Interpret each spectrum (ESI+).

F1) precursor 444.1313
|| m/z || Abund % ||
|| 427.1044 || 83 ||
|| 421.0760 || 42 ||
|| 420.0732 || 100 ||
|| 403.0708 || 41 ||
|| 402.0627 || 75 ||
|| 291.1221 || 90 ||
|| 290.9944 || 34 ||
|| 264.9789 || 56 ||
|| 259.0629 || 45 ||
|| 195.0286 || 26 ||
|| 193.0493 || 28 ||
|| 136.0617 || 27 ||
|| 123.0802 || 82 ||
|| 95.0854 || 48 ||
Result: The ion is C19H26NO9S+. This ion alone may not settle the call. Observed at 3.0 min.

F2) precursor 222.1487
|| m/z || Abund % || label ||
|| 222.1481 || 100 || C13H20NO2+ precursor ||
|| 205.0854 || 9 ||  ||
|| 181.0855 || 10 ||  ||
|| 180.1014 || 4 || C10H14NO2+ loss of C3H6 ||
|| 178.1223 || 7 || C11H16NO+ loss of C2H4O ||
|| 177.0907 || 4 || C11H13O2+ loss of C2H7N ||
|| 163.1228 || 4 ||  ||
|| 163.0751 || 5 || C10H11O2+ loss of C3H9N ||
|| 149.0231 || 6 ||  ||
|| 147.0438 || 28 ||  ||
|| 135.0802 || 6 || C9H11O+ loss of C4H9NO ||
|| 124.0756 || 5 || C7H10NO+ loss of C6H10O ||
|| 123.0678 || 8 || C7H9NO+• ||
|| 58.0653 || 4 || C3H8N+ loss of C10H12O2 ||
Result: The ion is C13H20NO2+. This scan alone may not settle the call. Observed at 2.7 min.

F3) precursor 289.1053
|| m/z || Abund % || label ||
|| 289.1050 || 100 || C16H17O5+ precursor ||
|| 247.0598 || 24 || C13H11O5+ loss of C3H6 ||
|| 244.0600 || 14 ||  ||
|| 243.1009 || 12 || C15H15O3+ loss of CH2O2 ||
|| 231.0653 || 11 || C13H11O4+ loss of C3H6O ||
|| 205.0493 || 22 || C11H9O4+ loss of C5H8O ||
|| 203.0700 || 9 || C12H11O3+ loss of C4H6O2 ||
|| 195.0986 || 11 ||  ||
|| 193.0493 || 11 || C10H9O4+ loss of C6H8O ||
|| 163.0724 || 12 ||  ||
|| 121.0646 || 18 || C8H9O+ loss of C8H8O4 ||
|| 95.0854 || 49 || C7H11+ loss of C9H6O5 ||
|| 93.0697 || 10 || C7H9+ loss of C9H8O5 ||
|| 67.0542 || 11 || C5H7+ ||
Result: Best ion formula, uncertain: C16H17O5+. This ion alone may not settle the call. Observed at 2.9 min.

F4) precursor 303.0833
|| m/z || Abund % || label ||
|| 303.0836 || 100 || C14H16NaO6+ precursor ||
|| 285.0745 || 4 ||  ||
|| 261.0750 || 4 || C14H13O5+ loss of H3NaO ||
|| 215.0684 || 3 || C11H12NaO3+ loss of C3H4O3 ||
|| 193.0491 || 3 || C10H9O4+ loss of C4H7NaO2 ||
|| 178.0495 || 12 ||  ||
|| 165.0544 || 2 ||  ||
|| 159.0915 || 4 ||  ||
|| 130.0649 || 8 ||  ||
|| 113.0595 || 28 || C6H9O2+ loss of C8H7NaO4 ||
|| 111.0440 || 3 || C6H7O2+ loss of C8H9NaO4 ||
|| 108.0805 || 16 ||  ||
|| 102.0912 || 5 ||  ||
|| 95.0490 || 62 || C6H7O+ ||
Result: Best ion formula, uncertain: C14H16NaO6+. This scan alone may not settle the call. Observed at 2.7 min.

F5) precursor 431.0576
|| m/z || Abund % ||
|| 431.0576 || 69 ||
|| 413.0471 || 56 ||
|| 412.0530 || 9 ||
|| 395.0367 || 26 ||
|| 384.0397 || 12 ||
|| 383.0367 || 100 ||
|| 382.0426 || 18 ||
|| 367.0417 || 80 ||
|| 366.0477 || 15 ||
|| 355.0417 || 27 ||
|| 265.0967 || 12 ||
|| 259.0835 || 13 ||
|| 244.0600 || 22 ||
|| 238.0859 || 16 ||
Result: Losses from the precursor: H2O to 413.0471, 2 H2O to 395.0367, CH2O2 + H2O to 367.0417. Observed at 3.0 min.

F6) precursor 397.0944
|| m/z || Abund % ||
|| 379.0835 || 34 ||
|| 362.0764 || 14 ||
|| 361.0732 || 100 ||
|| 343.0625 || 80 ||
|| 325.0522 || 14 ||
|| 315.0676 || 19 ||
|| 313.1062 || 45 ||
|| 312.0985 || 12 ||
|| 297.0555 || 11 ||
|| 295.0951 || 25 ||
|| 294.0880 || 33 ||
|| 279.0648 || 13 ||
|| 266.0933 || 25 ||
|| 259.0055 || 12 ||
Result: Likely metal adduct ion. Observed at 2.8 min.

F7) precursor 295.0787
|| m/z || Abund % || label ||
|| 277.0703 || 21 || C14H13O6+ loss of H2O ||
|| 259.0598 || 15 || C14H11O5+ loss of 2 H2O ||
|| 249.0745 || 3 ||  ||
|| 232.0683 || 8 ||  ||
|| 231.0649 || 100 || C13H11O4+ loss of CH2O2 + H2O ||
Result: Best ion formula, uncertain: C14H15O7+. Observed at 2.9 min.

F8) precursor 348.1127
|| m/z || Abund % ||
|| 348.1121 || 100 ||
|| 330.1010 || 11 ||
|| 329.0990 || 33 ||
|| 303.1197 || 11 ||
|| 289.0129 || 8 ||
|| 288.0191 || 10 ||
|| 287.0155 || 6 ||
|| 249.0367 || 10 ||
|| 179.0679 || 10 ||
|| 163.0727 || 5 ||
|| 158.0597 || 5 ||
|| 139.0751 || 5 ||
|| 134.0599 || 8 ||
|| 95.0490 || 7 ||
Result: By mass alone: 95.0490 C6H7O+. Observed at 3.1 min.

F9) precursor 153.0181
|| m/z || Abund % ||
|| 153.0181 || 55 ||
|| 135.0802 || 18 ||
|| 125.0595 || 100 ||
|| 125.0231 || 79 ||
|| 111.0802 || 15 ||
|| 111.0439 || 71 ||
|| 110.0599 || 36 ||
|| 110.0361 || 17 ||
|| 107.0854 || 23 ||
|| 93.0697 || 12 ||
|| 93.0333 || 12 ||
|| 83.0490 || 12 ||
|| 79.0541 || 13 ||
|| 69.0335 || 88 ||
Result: The ion is C7H5O4+. Some main peaks are unassigned, so the spectrum may be mixed. Observed at 2.8 min.

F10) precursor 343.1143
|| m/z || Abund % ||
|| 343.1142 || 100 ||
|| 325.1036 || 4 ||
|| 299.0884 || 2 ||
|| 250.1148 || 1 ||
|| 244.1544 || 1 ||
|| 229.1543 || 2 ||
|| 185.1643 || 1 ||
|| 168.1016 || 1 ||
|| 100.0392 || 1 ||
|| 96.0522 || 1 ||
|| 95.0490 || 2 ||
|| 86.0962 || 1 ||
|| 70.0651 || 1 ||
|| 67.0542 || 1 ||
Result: Losses from the precursor: H2O to 325.1036. By mass alone: 100.0392 C4H6NO2+, 95.0490 C6H7O+, 86.0962 C5H12N+, 70.0651 C4H8N+, 67.0542 C5H7+. Commonly read as 86.0962 (leucine or isoleucine immonium), 70.0651 (proline immonium), though other structures fit. Observed at 3.1 min.

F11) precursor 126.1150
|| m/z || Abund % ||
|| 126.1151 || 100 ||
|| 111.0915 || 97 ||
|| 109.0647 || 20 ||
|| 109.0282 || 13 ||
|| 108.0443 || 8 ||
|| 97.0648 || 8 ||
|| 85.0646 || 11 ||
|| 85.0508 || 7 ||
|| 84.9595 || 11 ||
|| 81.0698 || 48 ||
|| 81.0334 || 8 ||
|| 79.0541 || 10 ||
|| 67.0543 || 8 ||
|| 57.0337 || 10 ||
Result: By mass alone: 111.0915 C6H11N2+, 81.0698 C6H9+, 67.0543 C5H7+. Observed at 2.9 min.

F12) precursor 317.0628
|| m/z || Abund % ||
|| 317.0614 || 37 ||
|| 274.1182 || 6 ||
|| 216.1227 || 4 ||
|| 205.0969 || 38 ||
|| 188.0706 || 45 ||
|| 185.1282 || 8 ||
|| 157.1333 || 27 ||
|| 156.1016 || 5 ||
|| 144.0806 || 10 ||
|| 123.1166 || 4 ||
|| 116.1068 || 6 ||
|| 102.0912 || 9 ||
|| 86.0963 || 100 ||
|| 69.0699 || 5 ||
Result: By mass alone: 116.1068 C6H14NO+, 102.0912 C5H12NO+, 86.0963 C5H12N+, 69.0699 C5H9+. Commonly read as 86.0963 (leucine or isoleucine immonium), though other structures fit. Observed at 2.9 min.

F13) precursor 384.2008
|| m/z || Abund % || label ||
|| 343.1152 || 34 ||  ||
|| 343.0776 || 100 ||  ||
|| 339.1431 || 48 || C17H23O7+ loss of C2H7N ||
|| 325.0109 || 49 ||  ||
|| 307.1169 || 59 || C16H19O6+ loss of C3H11NO ||
|| 193.0492 || 70 || C10H9O4+ loss of C9H21NO3 ||
|| 139.0749 || 45 || C8H11O2+ ||
|| 136.0616 || 48 ||  ||
|| 123.0439 || 28 || C7H7O2+ ||
|| 115.0752 || 81 || C6H11O2+ ||
|| 102.0912 || 49 ||  ||
|| 97.0647 || 66 || C6H9O+ ||
|| 93.0698 || 45 || C7H9+ ||
|| 69.0699 || 44 || C5H9+ ||
Result: The ion is C19H30NO7+. Observed at 3.0 min.

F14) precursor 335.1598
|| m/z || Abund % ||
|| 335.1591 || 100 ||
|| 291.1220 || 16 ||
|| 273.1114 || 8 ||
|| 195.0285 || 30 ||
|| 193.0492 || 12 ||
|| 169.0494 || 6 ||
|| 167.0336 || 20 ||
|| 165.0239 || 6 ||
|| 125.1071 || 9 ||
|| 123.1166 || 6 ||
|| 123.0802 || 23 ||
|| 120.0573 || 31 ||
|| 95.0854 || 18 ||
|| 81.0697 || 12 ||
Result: Ranked ion formulas (unconfirmed): C17H23N2O5+, score 0.58. Assuming C17H23N2O5+: main product ions: 291.1220 C16H19O5+, 273.1114 C16H17O4+, 195.0285 C9H7O5+, 193.0492 C10H9O4+, 169.0494 C8H9O4+, 167.0336 C8H7O4+, 125.1071 C7H13N2+, 123.1166 C9H15+, 123.0802 C8H11O+, 95.0854 C7H11+, 81.0697 C6H9+. Observed at 2.9 min.

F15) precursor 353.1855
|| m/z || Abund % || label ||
|| 353.1852 || 100 || C21H25N2O3+ precursor ||
|| 310.1429 || 20 || C19H20NO3+ loss of C2H5N ||
|| 278.1172 || 8 || C18H16NO2+ loss of C3H9NO ||
|| 246.1358 || 9 || C14H18N2O2+• ||
|| 204.1015 || 57 || C12H14NO2+ loss of C9H11NO ||
|| 192.1014 || 7 || C11H14NO2+ loss of C10H11NO ||
|| 190.0860 || 24 || C11H12NO2+ loss of C10H13NO ||
|| 178.0858 || 8 || C10H12NO2+ loss of C11H13NO ||
|| 162.0910 || 25 || C10H12NO+ loss of C11H13NO2 ||
|| 148.0754 || 7 || C9H10NO+ ||
|| 142.1224 || 30 || C8H16NO+ ||
|| 133.0646 || 15 || C9H9O+ ||
|| 107.0490 || 16 || C7H7O+ ||
|| 100.0756 || 5 || C5H10NO+ ||
Result: C21H25N2O3+; most likely C21H24N2O3 as [M+H]+. No structure assigned. Observed at 2.6 min.

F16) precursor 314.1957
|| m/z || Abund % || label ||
|| 296.0749 || 23 ||  ||
|| 273.1093 || 37 ||  ||
|| 273.0752 || 26 ||  ||
|| 202.1073 || 16 || C9H16NO4+ loss of C7H12O ||
|| 195.0511 || 28 ||  ||
|| 193.1383 || 43 ||  ||
|| 149.0595 || 100 || C9H9O2+ loss of C7H19NO3 ||
|| 143.0941 || 19 ||  ||
|| 139.0753 || 22 || C8H11O2+ loss of C8H17NO3 ||
|| 123.1167 || 33 || C9H15+ loss of C7H13NO5 ||
|| 120.0440 || 14 ||  ||
|| 105.0337 || 17 || C7H5O+ ||
|| 102.0913 || 29 ||  ||
|| 81.0697 || 24 || C6H9+ ||
Result: Best ion formula, uncertain: C16H28NO5+. Observed at 2.6 min.

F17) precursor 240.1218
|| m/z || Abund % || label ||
|| 240.1227 || 28 || C12H18NO4+ precursor ||
|| 222.1120 || 62 || C12H16NO3+ loss of H2O ||
|| 199.1153 || 20 ||  ||
|| 198.1122 || 100 || C10H16NO3+ loss of C2H2O ||
|| 194.1168 || 13 || C11H16NO2+ loss of CH2O2 ||
|| 181.0855 || 10 || C10H13O3+ loss of C2H5NO ||
|| 180.1006 || 6 ||  ||
|| 179.1060 || 6 || C11H15O2+ loss of CH3NO2 ||
|| 161.0957 || 6 || C11H13O+ loss of CH5NO3 ||
|| 161.0594 || 11 || C10H9O2+ loss of C2H9NO2 ||
|| 153.0907 || 11 || C9H13O2+ loss of C3H5NO2 ||
|| 147.0438 || 7 || C9H7O2+ loss of C3H11NO2 ||
|| 140.0702 || 7 || C7H10NO2+ loss of C5H8O2 ||
|| 95.0854 || 10 || C7H11+ loss of C5H7NO4 ||
Result: Best ion formula, uncertain: C12H18NO4+. This scan alone may not settle the call. Observed at 2.8 min.

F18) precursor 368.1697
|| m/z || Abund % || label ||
|| 324.1154 || 14 ||  ||
|| 323.1121 || 100 || C16H19O7+ loss of C2H7N ||
|| 305.1016 || 50 || C16H17O6+ loss of C2H9NO ||
|| 287.0915 || 10 || C16H15O5+ loss of C2H11NO2 ||
|| 263.0545 || 25 ||  ||
|| 259.0964 || 14 || C15H15O4+ loss of C3H11NO3 ||
|| 203.0337 || 24 ||  ||
|| 181.0857 || 14 || C10H13O3+ loss of C8H13NO4 ||
|| 157.0856 || 11 || C8H13O3+ ||
|| 151.0728 || 18 ||  ||
|| 139.0750 || 32 || C8H11O2+ ||
|| 136.0754 || 12 || C8H10NO+ ||
|| 111.0804 || 22 || C7H11O+ ||
|| 95.0490 || 16 || C6H7O+ ||
Result: Best ion formula, uncertain: C18H26NO7+. Observed at 3.0 min.

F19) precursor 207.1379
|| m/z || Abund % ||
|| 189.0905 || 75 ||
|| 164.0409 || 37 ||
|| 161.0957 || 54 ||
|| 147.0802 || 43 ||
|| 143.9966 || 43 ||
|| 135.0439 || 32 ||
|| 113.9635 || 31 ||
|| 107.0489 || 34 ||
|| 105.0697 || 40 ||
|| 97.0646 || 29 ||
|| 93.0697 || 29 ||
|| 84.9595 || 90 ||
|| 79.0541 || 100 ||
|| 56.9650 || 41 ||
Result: Losses from the precursor: C2H6O to 161.0957. By mass alone: 107.0489 C7H7O+, 105.0697 C8H9+, 97.0646 C6H9O+, 93.0697 C7H9+, 79.0541 C6H7+. Observed at 2.6 min.

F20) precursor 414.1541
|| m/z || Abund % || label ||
|| 414.1539 || 56 || C22H24NO7+ precursor ||
|| 291.1222 || 7 || C16H19O5+ loss of C6H5NO2 ||
|| 204.1049 || 8 ||  ||
|| 196.0319 || 6 ||  ||
|| 195.0285 || 100 || C9H7O5+ ||
|| 168.0369 || 5 ||  ||
|| 167.0336 || 82 || C8H7O4+ ||
|| 124.1119 || 7 || C8H14N+ ||
|| 124.0391 || 37 || C6H6NO2+ ||
|| 99.0803 || 8 || C6H11O+ ||
|| 97.1010 || 14 || C7H13+ ||
|| 95.0854 || 7 || C7H11+ ||
|| 81.0698 || 15 || C6H9+ ||
|| 55.0545 || 14 || C4H7+ ||
Result: C22H24NO7+; most likely C22H23NO7 as [M+H]+. No structure assigned. Observed at 3.1 min.

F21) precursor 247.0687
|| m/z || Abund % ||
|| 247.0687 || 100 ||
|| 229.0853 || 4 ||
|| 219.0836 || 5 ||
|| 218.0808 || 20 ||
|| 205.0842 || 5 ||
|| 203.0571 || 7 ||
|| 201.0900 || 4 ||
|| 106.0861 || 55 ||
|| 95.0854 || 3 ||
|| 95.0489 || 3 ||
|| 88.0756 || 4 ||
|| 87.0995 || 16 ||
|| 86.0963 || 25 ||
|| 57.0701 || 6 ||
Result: The ion is C10H12N2NaO4+. This ion alone may not settle the call. Observed at 2.6 min.

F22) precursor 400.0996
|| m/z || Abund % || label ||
|| 400.0993 || 100 || C18H19NNaO8+ precursor ||
|| 340.1182 || 1 ||  ||
|| 296.0522 || 9 || C14H11NNaO5+ loss of C4H8O3 ||
|| 278.0424 || 2 || C14H9NNaO4+ loss of C4H10O4 ||
|| 195.0286 || 6 || C9H7O5+ ||
|| 167.0336 || 5 || C8H7O4+ ||
|| 151.0742 || 1 || C9H11O2+ ||
|| 116.1068 || 2 || C6H14NO+ ||
|| 111.0551 || 5 ||  ||
|| 110.0268 || 2 ||  ||
|| 95.0854 || 1 || C7H11+ ||
|| 95.0489 || 1 || C6H7O+ ||
|| 81.0698 || 2 || C6H9+ ||
|| 55.0545 || 1 || C4H7+ ||
Result: Best ion formula, uncertain: C18H19NNaO8+. This ion alone may not settle the call. Observed at 3.1 min.

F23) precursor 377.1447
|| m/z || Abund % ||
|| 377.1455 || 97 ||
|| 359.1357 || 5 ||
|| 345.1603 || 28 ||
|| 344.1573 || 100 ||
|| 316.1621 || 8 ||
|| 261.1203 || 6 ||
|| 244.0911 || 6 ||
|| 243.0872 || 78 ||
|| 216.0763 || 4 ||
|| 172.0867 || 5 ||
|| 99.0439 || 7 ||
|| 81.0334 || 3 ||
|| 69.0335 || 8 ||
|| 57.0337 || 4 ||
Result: The ion is C17H21N4O6+. Observed at 2.7 min.

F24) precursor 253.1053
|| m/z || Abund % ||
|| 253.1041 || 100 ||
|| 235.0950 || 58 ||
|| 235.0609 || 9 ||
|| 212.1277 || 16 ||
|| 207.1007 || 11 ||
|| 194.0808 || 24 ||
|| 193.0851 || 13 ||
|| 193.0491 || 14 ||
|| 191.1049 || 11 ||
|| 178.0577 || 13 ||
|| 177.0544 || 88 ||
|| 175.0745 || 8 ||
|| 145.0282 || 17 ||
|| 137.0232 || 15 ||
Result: Best ion formula, uncertain: C11H18NaO5+. This ion alone may not settle the call. Observed at 2.5 min.

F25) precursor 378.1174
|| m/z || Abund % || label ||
|| 378.1195 || 17 || C18H20NO8+ precursor ||
|| 274.0706 || 9 || C14H12NO5+ loss of C4H8O3 ||
|| 256.0600 || 27 || C14H10NO4+ loss of C4H10O4 ||
|| 229.0685 || 8 ||  ||
|| 228.0651 || 100 || C13H10NO3+ loss of C5H10O5 ||
Result: Best ion formula, uncertain: C18H20NO8+. Observed at 3.1 min.

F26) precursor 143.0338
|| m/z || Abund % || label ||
|| 143.0336 || 100 || C6H7O4+ precursor ||
|| 125.0231 || 14 || C6H5O3+ loss of H2O ||
|| 120.0234 || 9 ||  ||
|| 115.0388 || 50 || C5H7O3+ loss of CO ||
|| 98.0600 || 5 ||  ||
|| 97.1010 || 15 ||  ||
|| 97.0646 || 6 ||  ||
|| 97.0283 || 5 || C5H5O2+ loss of CH2O2 ||
|| 88.0230 || 18 ||  ||
|| 83.0854 || 5 ||  ||
|| 79.0177 || 33 || C5H3O+ loss of CH2O2 + H2O ||
|| 68.9971 || 23 || C3HO2+ loss of C3H6O2 ||
|| 60.0445 || 5 ||  ||
|| 55.0545 || 9 || C4H7+ loss of C2O4 ||
Result: C6H7O4+; most likely C6H6O4 as [M+H]+. No structure assigned. Observed at 3.0 min.

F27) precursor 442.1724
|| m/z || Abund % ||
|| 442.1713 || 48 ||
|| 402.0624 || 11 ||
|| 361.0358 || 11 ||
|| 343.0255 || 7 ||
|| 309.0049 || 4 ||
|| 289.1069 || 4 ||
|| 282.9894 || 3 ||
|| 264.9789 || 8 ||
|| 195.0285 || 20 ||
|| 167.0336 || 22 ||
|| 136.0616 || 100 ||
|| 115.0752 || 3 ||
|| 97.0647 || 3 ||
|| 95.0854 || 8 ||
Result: By mass alone: 136.0616 C5H6N5+, 95.0854 C7H11+. Commonly read as 136.0616 (protonated adenine), though other structures fit. Observed at 2.8 min.

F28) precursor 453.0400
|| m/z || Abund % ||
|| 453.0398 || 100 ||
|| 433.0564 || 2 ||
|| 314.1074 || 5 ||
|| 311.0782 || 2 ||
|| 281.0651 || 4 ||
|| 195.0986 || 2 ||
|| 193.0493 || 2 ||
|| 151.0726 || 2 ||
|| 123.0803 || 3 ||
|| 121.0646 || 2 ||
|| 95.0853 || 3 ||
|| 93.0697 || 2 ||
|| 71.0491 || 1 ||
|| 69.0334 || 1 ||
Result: By mass alone: 123.0803 C8H11O+, 121.0646 C8H9O+, 95.0853 C7H11+, 93.0697 C7H9+, 71.0491 C4H7O+, 69.0334 C4H5O+. Observed at 3.0 min.

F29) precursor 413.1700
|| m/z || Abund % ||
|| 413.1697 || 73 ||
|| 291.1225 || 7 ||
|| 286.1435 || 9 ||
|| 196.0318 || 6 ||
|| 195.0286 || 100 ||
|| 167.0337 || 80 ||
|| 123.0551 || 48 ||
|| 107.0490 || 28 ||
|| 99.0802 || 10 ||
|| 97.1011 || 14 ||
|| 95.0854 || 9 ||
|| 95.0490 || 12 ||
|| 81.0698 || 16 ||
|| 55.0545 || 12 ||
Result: Ranked ion formulas (unconfirmed): C22H25N2O6+, score 0.83. The first would be C22H24N2O6 as [M+H]+. Assuming C22H25N2O6+: fragment formulas: 291.1225 C16H19O5+, 286.1435 C17H20NO3+, 195.0286 C9H7O5+, 167.0337 C8H7O4+, 123.0551 C6H7N2O+, 107.0490 C7H7O+, 99.0802 C6H11O+, 97.1011 C7H13+, 95.0854 C7H11+, 95.0490 C6H7O+, 81.0698 C6H9+, 55.0545 C4H7+. Observed at 3.0 min.

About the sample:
Source given for the study: Alternaria
Mass spectrometer: Q Exactive
Preparation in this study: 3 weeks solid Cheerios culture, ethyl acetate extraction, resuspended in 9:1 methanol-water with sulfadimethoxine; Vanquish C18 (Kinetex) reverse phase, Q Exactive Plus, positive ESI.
Time: 3 weeks
Material: fungal culture extract
Method: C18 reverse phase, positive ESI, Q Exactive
Extract: ethyl acetate
Study: Chemical and Genetic Fungal Diversity
Tags: LCMS, ALTERNARIA
MassIVE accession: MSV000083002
